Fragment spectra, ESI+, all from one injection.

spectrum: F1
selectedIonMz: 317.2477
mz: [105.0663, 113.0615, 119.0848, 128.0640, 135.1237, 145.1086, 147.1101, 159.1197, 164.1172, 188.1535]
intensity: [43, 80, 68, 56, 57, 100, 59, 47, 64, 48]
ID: Best ion formula, uncertain: C21H33O2+. Another ion of the same compound would help confirm this. Much of the strong signal is not assigned to this ion. Elutes at 188 s. CE 20.

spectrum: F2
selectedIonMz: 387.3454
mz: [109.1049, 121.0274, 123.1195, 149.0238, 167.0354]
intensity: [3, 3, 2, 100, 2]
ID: Best ion formula, uncertain: C23H47O4+. Elutes at 193 s. CE 20.

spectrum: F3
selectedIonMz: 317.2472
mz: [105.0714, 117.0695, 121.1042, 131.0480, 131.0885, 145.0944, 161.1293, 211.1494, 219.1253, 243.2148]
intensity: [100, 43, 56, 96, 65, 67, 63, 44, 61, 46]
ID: Best ion formula, uncertain: C21H33O2+. Much of the strong signal is not assigned to this ion. Elutes at 185 s. CE 20.

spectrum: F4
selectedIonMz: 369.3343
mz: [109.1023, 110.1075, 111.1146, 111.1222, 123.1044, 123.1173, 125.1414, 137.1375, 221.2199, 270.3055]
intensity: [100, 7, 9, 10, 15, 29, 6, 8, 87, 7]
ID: Fragments with one fitting formula: 109.1023 C8H13+. Formula: undetermined. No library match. Elutes at 190 s. CE 20.

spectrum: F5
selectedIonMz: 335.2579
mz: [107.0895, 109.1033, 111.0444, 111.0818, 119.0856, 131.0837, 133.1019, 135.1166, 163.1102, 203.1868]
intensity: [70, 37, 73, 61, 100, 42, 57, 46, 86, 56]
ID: Best ion formula, uncertain: C21H35O3+. Much of the strong signal is not assigned to this ion. Elutes at 186 s. CE 20.

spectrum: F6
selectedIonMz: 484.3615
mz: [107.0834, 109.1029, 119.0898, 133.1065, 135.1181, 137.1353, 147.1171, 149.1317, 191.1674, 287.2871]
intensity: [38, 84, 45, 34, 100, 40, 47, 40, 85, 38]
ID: Best ion formula, uncertain: C27H50NO6+. This scan alone may not settle the call. Much of the strong signal is not assigned to this ion. Elutes at 182 s. CE 20.

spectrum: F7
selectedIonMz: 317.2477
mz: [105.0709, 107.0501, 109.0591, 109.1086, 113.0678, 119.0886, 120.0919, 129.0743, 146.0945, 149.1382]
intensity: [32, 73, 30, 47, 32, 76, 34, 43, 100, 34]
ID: Best ion formula, uncertain: C21H33O2+. Much of the strong signal is not assigned to this ion. Elutes at 187 s. CE 20.

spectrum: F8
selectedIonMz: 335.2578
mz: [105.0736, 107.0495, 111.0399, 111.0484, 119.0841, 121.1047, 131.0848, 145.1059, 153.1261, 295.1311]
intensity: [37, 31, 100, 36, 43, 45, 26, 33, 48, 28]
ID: Best ion formula, uncertain: C21H35O3+. Much of the strong signal is not assigned to this ion. Elutes at 187 s. CE 20.

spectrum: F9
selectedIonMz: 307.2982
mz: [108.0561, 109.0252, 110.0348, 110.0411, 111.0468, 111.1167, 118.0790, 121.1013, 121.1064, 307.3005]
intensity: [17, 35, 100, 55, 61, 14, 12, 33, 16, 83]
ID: Best ion formula, uncertain: C21H39O+. May be an in-source fragment. Much of the strong signal is not assigned to this ion. Elutes at 189 s. CE 20.

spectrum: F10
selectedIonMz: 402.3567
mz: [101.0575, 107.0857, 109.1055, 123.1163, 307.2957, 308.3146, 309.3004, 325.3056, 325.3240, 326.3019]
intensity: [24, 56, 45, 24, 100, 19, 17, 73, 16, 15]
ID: Best ion formula, uncertain: C23H48NO4+. Much of the strong signal is not assigned to this ion. Elutes at 191 s. CE 20.

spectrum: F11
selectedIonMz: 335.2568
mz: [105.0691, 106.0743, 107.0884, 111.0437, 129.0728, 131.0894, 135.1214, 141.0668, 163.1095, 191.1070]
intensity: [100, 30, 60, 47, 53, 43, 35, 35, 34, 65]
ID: Best ion formula, uncertain: C21H35O3+. Much of the strong signal is not assigned to this ion. Elutes at 184 s. CE 20.

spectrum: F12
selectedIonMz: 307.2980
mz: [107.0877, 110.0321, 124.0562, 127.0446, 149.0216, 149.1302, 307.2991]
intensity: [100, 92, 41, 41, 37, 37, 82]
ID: Best ion formula, uncertain: C21H39O+. May be an in-source fragment. Much of the strong signal is not assigned to this ion. Elutes at 191 s. CE 20.

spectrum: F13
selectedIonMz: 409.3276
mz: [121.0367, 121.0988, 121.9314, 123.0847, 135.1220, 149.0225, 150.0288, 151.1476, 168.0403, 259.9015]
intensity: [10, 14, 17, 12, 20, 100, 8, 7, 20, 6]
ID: Fragments with one fitting formula: 151.1476 C11H19+. Ranked ion formulas (unconfirmed): C23H46NaO4+ (score 0.41, explains 57%). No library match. Elutes at 192 s. CE 20.

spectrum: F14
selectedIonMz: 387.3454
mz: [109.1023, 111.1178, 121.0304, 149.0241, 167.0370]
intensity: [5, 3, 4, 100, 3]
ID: Best ion formula, uncertain: C23H47O4+. Elutes at 192 s. CE 20.

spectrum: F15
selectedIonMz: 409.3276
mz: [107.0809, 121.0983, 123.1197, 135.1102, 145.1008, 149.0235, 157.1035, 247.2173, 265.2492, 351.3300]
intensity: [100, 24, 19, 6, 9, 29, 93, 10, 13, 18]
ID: Fragments with one fitting formula: 145.1008 C11H13+, 107.0809 C3H11N2O2+. Formula: undetermined. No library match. Elutes at 193 s. CE 20.

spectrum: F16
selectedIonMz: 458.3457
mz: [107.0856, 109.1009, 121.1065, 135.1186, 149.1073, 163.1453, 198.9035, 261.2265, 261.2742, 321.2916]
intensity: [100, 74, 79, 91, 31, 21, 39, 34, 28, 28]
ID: Best ion formula, uncertain: C25H48NO6+. Much of the strong signal is not assigned to this ion. Elutes at 183 s. CE 20.

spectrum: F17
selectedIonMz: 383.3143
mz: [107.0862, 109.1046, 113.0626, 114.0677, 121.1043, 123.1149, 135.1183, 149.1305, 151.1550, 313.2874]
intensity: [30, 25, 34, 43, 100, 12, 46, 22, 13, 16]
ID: Best ion formula, uncertain: C23H43O4+. Much of the strong signal is not assigned to this ion. Elutes at 183 s. CE 20.

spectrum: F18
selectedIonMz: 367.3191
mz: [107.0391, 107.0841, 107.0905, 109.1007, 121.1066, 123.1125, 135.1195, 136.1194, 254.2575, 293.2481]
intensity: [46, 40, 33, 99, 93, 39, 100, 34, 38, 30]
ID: Fragments with one fitting formula: 109.1007 C8H13+. Formula: undetermined. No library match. Elutes at 183 s. CE 20.

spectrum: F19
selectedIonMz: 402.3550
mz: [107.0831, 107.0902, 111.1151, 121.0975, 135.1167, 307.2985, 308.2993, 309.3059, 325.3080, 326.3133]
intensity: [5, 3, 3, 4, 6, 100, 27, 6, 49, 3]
label: [null, null, null, null, null, "C21H39O+ (loss of C2H9NO3)", null, null, "C21H41O2+ (loss of C2H7NO2)", null]
ID: Best ion formula, uncertain: C23H48NO4+. This scan alone may not settle the call. Elutes at 189 s. CE 20.

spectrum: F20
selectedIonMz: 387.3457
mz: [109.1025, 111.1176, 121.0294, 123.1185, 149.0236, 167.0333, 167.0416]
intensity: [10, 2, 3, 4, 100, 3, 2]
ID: Best ion formula, uncertain: C23H47O4+. Elutes at 190 s. CE 20.

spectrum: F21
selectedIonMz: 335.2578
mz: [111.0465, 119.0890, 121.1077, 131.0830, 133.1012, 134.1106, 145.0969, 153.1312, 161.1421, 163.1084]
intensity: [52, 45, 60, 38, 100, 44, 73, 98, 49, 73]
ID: Best ion formula, uncertain: C21H35O3+. Much of the strong signal is not assigned to this ion. Elutes at 188 s. CE 20.

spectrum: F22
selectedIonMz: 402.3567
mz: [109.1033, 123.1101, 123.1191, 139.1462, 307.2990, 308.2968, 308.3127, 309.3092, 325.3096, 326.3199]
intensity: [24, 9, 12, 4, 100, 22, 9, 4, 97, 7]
label: [null, null, null, null, "C21H39O+ (loss of C2H9NO3)", "C20H38NO+ (loss of C3H10O3)", null, null, "C21H41O2+ (loss of C2H7NO2)", null]
ID: Best ion formula, uncertain: C23H48NO4+. Elutes at 190 s. CE 20.

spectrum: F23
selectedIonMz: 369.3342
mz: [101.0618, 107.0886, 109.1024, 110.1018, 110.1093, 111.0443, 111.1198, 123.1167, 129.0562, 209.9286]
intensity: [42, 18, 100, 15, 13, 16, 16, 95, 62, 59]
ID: Best ion formula, uncertain: C23H45O3+. Much of the strong signal is not assigned to this ion. Elutes at 193 s. CE 20.

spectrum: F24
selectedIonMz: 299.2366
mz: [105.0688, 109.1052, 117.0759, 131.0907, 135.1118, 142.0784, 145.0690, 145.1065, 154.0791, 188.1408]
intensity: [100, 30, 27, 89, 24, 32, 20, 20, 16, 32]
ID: Best ion formula, uncertain: C21H31O+. Much of the strong signal is not assigned to this ion. Elutes at 186 s. CE 20.

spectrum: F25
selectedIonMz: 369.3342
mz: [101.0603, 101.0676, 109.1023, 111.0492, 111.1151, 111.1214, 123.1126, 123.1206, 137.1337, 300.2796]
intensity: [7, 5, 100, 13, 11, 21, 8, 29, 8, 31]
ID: Fragments with one fitting formula: 109.1023 C8H13+, 101.0603 C5H9O2+. Ranked ion formulas (unconfirmed): C23H45O3+ (score 0.41, explains 35%). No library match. Elutes at 192 s. CE 20.

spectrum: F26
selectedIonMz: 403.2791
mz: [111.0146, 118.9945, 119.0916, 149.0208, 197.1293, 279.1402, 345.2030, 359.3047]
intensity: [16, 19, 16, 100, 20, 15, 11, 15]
label: [null, null, null, "C6H6NaO3+", null, null, "C19H30NaO4+ (loss of C4H10)", null]
ID: Best ion formula, uncertain: C23H40NaO4+. Another ion of the same compound would help confirm this. Elutes at 185 s. CE 20.

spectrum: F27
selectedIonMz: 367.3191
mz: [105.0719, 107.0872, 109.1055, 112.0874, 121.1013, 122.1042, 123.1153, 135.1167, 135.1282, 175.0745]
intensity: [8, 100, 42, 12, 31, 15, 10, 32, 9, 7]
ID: Best ion formula, uncertain: C23H43O3+. Much of the strong signal is not assigned to this ion. Elutes at 183 s. CE 20.

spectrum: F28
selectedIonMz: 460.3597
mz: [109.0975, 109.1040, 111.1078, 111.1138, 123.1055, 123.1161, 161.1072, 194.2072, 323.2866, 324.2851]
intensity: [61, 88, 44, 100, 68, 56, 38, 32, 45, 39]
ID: Fragments with one fitting formula: 161.1072 C10H13N2+. Formula: undetermined. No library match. Elutes at 194 s. CE 20.

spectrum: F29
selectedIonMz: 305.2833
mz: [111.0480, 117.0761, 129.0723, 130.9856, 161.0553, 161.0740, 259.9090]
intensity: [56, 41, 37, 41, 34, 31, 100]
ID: Best ion formula, uncertain: C21H37O+. May be an in-source fragment. Much of the strong signal is not assigned to this ion. Elutes at 182 s. CE 20.

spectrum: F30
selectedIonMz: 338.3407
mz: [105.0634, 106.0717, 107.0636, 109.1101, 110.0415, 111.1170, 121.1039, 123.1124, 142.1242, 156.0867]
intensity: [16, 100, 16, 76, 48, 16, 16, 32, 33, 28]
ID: The ion is C22H44NO+. This scan alone may not settle the call. Much of the strong signal is not assigned to this ion. Elutes at 203 s. CE 20.

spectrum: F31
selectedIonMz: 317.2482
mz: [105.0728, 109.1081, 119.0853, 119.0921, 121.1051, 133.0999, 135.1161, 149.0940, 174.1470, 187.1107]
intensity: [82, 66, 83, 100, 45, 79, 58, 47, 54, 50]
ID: Best ion formula, uncertain: C21H33O2+. Another ion of the same compound would help confirm this. Much of the strong signal is not assigned to this ion. Elutes at 184 s. CE 20.

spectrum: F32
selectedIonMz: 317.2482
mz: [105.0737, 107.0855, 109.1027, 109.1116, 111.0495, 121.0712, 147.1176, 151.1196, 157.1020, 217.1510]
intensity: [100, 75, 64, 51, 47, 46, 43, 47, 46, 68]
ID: Best ion formula, uncertain: C21H33O2+. Another ion of the same compound would help confirm this. Much of the strong signal is not assigned to this ion. Elutes at 184 s. CE 20.

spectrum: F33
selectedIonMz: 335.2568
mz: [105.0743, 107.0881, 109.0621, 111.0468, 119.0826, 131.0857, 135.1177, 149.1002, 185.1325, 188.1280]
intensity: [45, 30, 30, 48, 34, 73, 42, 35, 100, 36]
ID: Best ion formula, uncertain: C21H35O3+. Much of the strong signal is not assigned to this ion. Elutes at 185 s. CE 20.

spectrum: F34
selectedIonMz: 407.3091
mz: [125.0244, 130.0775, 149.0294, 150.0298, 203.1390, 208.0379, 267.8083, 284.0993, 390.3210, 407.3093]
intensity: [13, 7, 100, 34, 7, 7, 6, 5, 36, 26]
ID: Best ion formula, uncertain: C23H44NaO4+. Another ion of the same compound would help confirm this. Much of the strong signal is not assigned to this ion. Elutes at 189 s. CE 20.

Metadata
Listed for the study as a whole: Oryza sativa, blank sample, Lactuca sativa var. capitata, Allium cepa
Instrument: Waters Xevo G2 Q-Tof
Sample metadata: organism: Persea americana; tissue: fruit storage parenchyma(fruit flesh)
Data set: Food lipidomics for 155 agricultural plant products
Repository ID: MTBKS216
